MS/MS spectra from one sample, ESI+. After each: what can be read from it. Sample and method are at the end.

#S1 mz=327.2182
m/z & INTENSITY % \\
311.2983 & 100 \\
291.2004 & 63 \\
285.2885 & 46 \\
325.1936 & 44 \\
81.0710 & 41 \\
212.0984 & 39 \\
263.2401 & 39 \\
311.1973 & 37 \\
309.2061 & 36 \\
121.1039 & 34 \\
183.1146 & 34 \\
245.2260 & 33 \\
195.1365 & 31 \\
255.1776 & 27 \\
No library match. No confident formula. Mass differences fit H2O to 309.2061. Fragments with one fitting formula: 81.0710 C6H9+. Observed at 214 s.

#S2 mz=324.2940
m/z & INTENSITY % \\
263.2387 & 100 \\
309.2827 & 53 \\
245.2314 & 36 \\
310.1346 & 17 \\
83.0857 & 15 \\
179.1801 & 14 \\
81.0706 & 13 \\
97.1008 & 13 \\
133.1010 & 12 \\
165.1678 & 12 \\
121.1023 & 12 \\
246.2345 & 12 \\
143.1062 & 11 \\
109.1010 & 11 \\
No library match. No confident formula. Fragments with one fitting formula: 121.1023 C9H13+, 97.1008 C7H13+, 83.0857 C6H11+. Observed at 45 s.

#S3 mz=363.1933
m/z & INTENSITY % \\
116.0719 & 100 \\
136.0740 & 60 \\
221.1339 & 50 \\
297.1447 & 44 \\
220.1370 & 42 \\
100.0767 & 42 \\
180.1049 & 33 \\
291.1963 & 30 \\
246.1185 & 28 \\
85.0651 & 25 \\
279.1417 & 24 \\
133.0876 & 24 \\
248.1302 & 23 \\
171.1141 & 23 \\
C19H27N2O5+; most likely C19H26N2O5 as [M+H]+. No structure assigned. This scan alone may not settle the call. Observed at 200 s.
Structure candidates for C19H26N2O5 [M+H]+, most likely first: CC(C)(C)OC(=O)NC(Cc1ccccc1)C(=O)N1CCCC1C(=O)O, p=0.22; CC(C)CC(=O)NC(Cc1ccc(O)cc1)C(=O)N1CCCC1C(=O)O (in silico), p=0.03; other, p=0.75
Peak formulas, by exact mass: 85.0651: C5H9O+; 100.0767: C5H10NO+; 116.0719: C5H10NO2+; 171.1141: C8H15N2O2+; 180.1049: C10H14NO2+; 220.1370: C13H18NO2+; 221.1339: C17H17+; 248.1302: C14H18NO3+; 297.1447: C14H21N2O5+ loss of C5H6

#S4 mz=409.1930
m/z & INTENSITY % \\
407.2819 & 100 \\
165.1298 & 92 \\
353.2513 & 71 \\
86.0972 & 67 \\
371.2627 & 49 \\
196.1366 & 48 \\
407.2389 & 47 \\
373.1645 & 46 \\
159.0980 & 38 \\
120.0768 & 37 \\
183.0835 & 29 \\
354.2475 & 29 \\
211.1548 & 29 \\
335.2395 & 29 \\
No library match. No confident formula. Fragments with one fitting formula: 86.0972 C5H12N+. Observed at 213 s.

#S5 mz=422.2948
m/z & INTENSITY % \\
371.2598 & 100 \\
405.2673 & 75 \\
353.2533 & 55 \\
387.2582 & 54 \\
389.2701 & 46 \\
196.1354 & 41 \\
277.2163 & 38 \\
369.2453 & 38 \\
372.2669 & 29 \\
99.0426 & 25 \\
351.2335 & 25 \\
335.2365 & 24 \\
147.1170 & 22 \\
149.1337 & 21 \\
Tentative composition C24H40NO5+. Observed at 285 s.
Peak formulas, by exact mass: 147.1170: C11H15+; 149.1337: C11H17+; 196.1354: C11H18NO2+; 277.2163: C18H29O2+; 351.2335: C24H31O2+ loss of H9NO3; 369.2453: C24H33O3+ loss of 2 H2O + NH3; 387.2582: C24H35O4+ loss of H2O + NH3; 405.2673: C24H37O5+ loss of NH3

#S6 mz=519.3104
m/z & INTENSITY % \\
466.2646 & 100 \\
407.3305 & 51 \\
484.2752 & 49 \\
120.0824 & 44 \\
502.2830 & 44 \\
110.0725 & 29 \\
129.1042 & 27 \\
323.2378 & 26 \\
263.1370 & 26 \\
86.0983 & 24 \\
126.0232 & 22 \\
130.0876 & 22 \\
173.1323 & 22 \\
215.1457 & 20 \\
Tentative composition C25H47N2O7S+. This ion alone may not settle the call. Observed at 208 s.
Peak formulas, by exact mass: 86.0983: C5H12N+; 120.0824: C8H10N+; 126.0232: C2H8NO3S+; 129.1042: C6H13N2O+; 130.0876: C6H12NO2+; 173.1323: C13H17+; 466.2646: C25H40NO5S+ loss of 2 H2O + NH3; 484.2752: C25H42NO6S+ loss of H2O + NH3; 502.2830: C25H44NO7S+ loss of NH3

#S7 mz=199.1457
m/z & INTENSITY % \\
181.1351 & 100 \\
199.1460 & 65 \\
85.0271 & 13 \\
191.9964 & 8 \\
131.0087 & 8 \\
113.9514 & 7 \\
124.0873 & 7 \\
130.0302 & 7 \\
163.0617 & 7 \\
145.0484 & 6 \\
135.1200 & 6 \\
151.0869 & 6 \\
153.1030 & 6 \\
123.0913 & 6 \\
C10H19N2O2+; most likely C10H18N2O2 as [M+H]+. No structure assigned. This scan alone may not settle the call. Observed at 44 s.
Peak formulas, by exact mass: 85.0271: C4H5O2+; 123.0913: C7H11N2+ loss of C3H8O2; 151.0869: C8H11N2O+ loss of C2H8O; 153.1030: C8H13N2O+ loss of C2H6O; 181.1351: C10H17N2O+ loss of H2O; 199.1460: C10H19N2O2+ (precursor)

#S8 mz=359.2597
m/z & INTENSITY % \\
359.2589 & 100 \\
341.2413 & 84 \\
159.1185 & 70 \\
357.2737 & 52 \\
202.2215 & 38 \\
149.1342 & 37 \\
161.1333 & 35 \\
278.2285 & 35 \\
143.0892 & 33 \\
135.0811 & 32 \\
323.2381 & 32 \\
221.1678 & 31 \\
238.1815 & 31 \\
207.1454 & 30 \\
Ion formula C23H35O3+; adduct and structure open. This scan alone may not settle the call. Observed at 281 s.

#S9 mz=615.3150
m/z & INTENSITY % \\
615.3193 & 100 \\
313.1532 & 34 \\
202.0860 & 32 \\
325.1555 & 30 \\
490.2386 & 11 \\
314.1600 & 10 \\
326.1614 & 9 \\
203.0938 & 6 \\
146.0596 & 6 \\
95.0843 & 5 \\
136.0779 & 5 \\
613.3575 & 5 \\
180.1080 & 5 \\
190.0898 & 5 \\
Tentative composition C33H44N4NaO6+. Observed at 347 s.
Structure candidates for C33H44N4O6 [M+Na]+, most likely first: Urobilinogen, CCC1=C(C)C(Cc2[nH]c(Cc3[nH]c(CC4NC(=O)C(C)=C4CC)c(C)c3CCC(=O)O)c(CCC(=O)O)c2C)NC1=O, p=0.47; other, p=0.53
Peak formulas, by exact mass: 136.0779: C8H10NO+; 615.3193: C33H44N4NaO6+ (precursor)

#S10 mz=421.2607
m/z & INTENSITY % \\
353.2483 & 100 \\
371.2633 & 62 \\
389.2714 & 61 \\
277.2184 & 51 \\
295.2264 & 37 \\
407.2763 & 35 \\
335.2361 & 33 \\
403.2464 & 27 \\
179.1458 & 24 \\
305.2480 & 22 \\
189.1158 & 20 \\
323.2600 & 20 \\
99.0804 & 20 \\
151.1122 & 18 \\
Tentative composition C24H37O6+. Observed at 312 s.

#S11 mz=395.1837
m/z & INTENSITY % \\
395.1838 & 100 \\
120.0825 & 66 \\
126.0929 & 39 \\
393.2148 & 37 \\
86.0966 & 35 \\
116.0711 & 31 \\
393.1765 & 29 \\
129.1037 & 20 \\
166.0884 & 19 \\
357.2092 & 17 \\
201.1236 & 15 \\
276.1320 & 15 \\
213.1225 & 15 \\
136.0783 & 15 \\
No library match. No confident formula. Fragments with one fitting formula: 116.0711 C5H10NO2+, 86.0966 C5H12N+. Observed at 157 s.

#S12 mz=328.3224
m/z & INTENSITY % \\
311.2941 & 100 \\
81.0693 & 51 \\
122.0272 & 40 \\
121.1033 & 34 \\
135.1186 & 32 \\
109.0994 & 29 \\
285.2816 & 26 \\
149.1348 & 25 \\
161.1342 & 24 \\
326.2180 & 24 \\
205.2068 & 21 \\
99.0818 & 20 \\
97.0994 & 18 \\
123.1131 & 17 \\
Ion formula C20H42NO2+; adduct and structure open. Observed at 368 s.

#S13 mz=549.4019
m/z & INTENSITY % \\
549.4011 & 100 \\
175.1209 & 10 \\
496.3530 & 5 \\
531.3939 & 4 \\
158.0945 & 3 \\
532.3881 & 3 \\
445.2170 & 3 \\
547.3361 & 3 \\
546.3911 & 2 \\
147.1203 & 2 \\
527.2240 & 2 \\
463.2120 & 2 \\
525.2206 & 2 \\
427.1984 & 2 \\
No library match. Formula candidates: C35H53N2O3+ 0.20. Mass differences fit H2O to 531.3939. Observed at 308 s.

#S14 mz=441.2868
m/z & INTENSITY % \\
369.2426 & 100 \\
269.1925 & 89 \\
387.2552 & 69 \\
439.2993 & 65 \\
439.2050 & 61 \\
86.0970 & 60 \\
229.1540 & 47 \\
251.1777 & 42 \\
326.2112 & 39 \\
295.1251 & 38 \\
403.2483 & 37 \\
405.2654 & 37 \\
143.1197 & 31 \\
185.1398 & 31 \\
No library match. No confident formula. Mass differences fit 2 H2O to 405.2654, 3 H2O to 387.2552. Fragments with one fitting formula: 86.0970 C5H12N+. Observed at 225 s.

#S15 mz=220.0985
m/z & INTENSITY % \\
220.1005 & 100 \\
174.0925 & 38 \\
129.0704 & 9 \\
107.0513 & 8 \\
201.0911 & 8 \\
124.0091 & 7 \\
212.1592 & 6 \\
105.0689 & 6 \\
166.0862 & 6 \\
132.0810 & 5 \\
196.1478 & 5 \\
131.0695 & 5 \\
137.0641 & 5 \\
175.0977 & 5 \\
Ion formula C12H14NO3+; adduct and structure open. Observed at 172 s.

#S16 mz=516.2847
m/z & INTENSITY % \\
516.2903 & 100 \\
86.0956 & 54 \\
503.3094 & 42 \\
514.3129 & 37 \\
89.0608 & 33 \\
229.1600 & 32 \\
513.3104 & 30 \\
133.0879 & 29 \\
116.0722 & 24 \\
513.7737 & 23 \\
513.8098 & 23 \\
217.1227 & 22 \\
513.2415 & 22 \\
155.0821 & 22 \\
Tentative composition C26H38N5O6+. This ion alone may not settle the call. Observed at 170 s.
Peak formulas, by exact mass: 86.0956: C5H12N+; 116.0722: C5H10NO2+; 155.0821: C7H11N2O2+; 217.1227: C14H17O2+; 229.1600: C16H21O+; 516.2903: C26H38N5O6+ (precursor)

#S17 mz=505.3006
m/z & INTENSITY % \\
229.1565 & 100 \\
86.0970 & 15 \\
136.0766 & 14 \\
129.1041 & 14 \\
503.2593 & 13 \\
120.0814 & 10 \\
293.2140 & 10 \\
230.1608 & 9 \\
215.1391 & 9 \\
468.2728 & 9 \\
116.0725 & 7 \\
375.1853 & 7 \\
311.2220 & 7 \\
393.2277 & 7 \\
C26H41N4O6+; most likely C26H40N4O6 as [M+H]+. No structure assigned. This scan alone may not settle the call. Observed at 189 s.
Peak formulas, by exact mass: 86.0970: C5H12N+; 116.0725: C5H10NO2+; 120.0814: C8H10N+; 129.1041: C6H13N2O+; 136.0766: C8H10NO+; 215.1391: C10H19N2O3+; 229.1565: C11H21N2O3+; 293.2140: C18H29O3+

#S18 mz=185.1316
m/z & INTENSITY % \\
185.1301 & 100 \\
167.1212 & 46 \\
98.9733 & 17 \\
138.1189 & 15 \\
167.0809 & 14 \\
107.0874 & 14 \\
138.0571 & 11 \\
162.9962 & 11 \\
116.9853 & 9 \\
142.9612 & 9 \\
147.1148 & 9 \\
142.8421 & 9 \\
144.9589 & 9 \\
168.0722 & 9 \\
Tentative composition C9H17N2O2+. This scan alone may not settle the call. Observed at 47 s.

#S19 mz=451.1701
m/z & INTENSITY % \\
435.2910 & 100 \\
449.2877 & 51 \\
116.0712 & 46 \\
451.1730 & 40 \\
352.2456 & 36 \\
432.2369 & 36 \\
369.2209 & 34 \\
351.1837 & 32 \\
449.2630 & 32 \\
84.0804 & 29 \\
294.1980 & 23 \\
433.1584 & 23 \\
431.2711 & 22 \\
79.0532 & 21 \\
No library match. No confident formula. Mass differences fit H2O to 433.1584. Fragments with one fitting formula: 116.0712 C5H10NO2+, 84.0804 C5H10N+. Observed at 246 s.

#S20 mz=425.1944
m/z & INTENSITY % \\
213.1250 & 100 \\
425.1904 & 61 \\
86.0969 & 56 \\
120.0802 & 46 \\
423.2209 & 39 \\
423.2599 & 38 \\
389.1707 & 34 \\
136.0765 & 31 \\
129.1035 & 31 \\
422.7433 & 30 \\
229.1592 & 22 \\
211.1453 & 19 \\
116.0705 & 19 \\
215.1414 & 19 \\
C20H29N2O8+; most likely C20H28N2O8 as [M+H]+. No structure assigned. This scan alone may not settle the call. Observed at 147 s.
Structure candidates for C20H28N2O8 [M+H]+, most likely first: O=C(CNC(Cc1ccccc1)C(=O)N1CCCC1C(=O)O)C(O)C(O)C(O)CO (in silico), p=0.08; O=C(O)C1CCCN1C(=O)C(Cc1ccccc1)NCC1(O)OC(CO)C(O)C1O (in silico), p=0.03; other, p=0.89
Peak formulas, by exact mass: 86.0969: C5H12N+; 116.0705: C5H10NO2+; 120.0802: C8H10N+; 129.1035: C6H13N2O+; 136.0765: C8H10NO+; 211.1453: C11H19N2O2+; 213.1250: C10H17N2O3+; 215.1414: C10H19N2O3+; 229.1592: C16H21O+; 389.1707: C20H25N2O6+ loss of 2 H2O; 425.1904: C20H29N2O8+ (precursor)

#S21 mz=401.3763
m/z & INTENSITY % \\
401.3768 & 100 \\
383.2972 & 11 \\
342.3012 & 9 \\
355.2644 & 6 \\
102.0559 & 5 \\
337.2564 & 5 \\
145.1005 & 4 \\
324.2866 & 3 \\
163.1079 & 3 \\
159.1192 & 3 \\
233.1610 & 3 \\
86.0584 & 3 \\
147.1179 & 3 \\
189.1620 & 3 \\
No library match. No confident formula. Mass differences fit C3H9N to 342.3012. Fragments with one fitting formula: 102.0559 C4H8NO2+. Observed at 424 s.

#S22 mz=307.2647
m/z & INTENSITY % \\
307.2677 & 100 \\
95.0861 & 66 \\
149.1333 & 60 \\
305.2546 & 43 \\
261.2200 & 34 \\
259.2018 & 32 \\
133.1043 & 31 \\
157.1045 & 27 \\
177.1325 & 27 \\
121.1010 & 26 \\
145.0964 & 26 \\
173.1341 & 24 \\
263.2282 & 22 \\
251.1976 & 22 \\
A weak lead: FA 18:3 ethyl ester, C20H34O2, [M+H]+. Some main peaks are unassigned, so the spectrum may be mixed. Observed at 392 s.

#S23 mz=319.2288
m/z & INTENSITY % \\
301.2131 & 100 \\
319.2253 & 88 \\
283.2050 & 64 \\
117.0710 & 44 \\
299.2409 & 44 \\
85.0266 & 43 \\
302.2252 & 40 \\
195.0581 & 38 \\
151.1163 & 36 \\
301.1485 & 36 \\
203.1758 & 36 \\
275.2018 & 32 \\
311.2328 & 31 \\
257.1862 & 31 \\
Tentative composition C20H31O3+. Some main peaks are unassigned, so the spectrum may be mixed. Observed at 298 s.

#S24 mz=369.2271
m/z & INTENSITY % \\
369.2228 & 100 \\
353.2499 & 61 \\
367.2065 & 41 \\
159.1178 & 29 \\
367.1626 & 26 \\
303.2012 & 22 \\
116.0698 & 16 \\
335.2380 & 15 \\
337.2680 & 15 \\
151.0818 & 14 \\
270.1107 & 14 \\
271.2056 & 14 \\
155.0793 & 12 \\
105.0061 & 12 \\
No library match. No confident formula. Mass differences fit H2S to 335.2380. Fragments with one fitting formula: 116.0698 C5H10NO2+. Observed at 226 s.

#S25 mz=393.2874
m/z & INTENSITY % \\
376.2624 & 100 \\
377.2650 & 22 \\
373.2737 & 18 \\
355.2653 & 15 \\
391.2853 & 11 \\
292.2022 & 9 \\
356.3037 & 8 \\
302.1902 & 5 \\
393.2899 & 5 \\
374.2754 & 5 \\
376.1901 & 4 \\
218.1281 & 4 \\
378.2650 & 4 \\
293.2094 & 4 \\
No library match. Formula candidates: C21H37N4O3+ 0.69. The first would be C21H36N4O3 as [M+H]+. Assuming C21H37N4O3+: fragments: 376.2624 C21H34N3O3+, 292.2022 C16H26N3O2+. Mass differences fit NH3 to 376.2624. Observed at 368 s.

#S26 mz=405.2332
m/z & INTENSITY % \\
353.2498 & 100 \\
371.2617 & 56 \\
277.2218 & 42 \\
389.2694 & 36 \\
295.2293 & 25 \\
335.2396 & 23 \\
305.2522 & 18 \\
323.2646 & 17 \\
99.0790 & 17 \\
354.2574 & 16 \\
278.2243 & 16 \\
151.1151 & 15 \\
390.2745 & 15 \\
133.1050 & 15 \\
Tentative composition C17H33N4O7+. The call may need more than this one scan. Some main peaks are unassigned, so the spectrum may be mixed. Observed at 311 s.

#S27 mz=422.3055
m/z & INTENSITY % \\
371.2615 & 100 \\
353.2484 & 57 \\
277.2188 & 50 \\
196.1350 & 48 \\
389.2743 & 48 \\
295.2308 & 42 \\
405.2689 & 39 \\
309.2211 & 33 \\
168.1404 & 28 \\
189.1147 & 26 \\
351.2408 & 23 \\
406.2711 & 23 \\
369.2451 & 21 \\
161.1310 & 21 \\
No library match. Formula candidates: C28H40NO2+ 0.49. Observed at 286 s.

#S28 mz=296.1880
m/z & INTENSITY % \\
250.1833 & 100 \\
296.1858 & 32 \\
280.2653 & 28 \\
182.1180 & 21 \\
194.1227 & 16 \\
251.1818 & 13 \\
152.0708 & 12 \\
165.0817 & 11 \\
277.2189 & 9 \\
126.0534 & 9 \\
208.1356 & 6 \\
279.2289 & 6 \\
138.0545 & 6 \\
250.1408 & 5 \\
C16H26NO4+; most likely C16H25NO4 as [M+H]+. No structure assigned. Observed at 386 s.
Peak formulas, by exact mass: 138.0545: C7H8NO2+; 152.0708: C8H10NO2+; 182.1180: C10H16NO2+; 208.1356: C12H18NO2+ loss of C4H8O2; 250.1833: C15H24NO2+ loss of CH2O2; 296.1858: C16H26NO4+ (precursor)

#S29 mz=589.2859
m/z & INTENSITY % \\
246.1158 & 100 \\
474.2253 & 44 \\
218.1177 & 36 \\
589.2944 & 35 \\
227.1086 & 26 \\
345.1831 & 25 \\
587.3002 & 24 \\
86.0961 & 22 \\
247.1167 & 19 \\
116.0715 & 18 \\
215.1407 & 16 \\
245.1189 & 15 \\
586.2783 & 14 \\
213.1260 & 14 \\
C29H41N4O9+; most likely C29H40N4O9 as [M+H]+. No structure assigned. This scan alone may not settle the call. Observed at 206 s.
Peak formulas, by exact mass: 86.0961: C5H12N+; 116.0715: C5H10NO2+; 215.1407: C10H19N2O3+; 218.1177: C13H16NO2+; 227.1086: C15H15O2+; 245.1189: C15H17O3+; 246.1158: C14H16NO3+; 474.2253: C24H32N3O7+; 589.2944: C29H41N4O9+ (precursor)

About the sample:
Sample origin: Mus musculus
Instrument: maXis
Study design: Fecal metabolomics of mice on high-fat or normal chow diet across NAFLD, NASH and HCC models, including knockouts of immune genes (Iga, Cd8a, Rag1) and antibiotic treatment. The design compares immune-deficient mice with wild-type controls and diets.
Extract: ethanol-water (9:1)
Antibiotics: none
Method: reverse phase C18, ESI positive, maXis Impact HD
Time: 11 months
Strain: C57Bl/6
Health: NASH, HCC, CD8KO
Genotype: Cd8a knockout
Treatment: high-fat diet
Material: feces
Study: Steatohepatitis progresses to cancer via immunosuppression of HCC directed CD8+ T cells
